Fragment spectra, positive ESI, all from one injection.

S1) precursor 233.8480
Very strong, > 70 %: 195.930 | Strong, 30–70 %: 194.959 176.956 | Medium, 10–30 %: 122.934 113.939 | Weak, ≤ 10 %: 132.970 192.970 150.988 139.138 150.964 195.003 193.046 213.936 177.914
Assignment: Likely inorganic or metal-containing ion. tR 3.6 min.

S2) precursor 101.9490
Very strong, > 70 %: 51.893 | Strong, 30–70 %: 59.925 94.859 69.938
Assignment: Likely inorganic or metal-containing ion. tR 3.6 min.

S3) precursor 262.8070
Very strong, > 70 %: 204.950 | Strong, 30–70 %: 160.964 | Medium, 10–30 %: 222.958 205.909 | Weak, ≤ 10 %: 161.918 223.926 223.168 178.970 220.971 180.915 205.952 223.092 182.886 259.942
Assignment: Likely inorganic or metal-containing ion. tR 3.7 min.

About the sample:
MS platform: Xevo TQ MS
Study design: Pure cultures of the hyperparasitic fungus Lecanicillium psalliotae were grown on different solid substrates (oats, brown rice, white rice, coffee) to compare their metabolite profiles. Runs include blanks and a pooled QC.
Run details: run type: blank
Title: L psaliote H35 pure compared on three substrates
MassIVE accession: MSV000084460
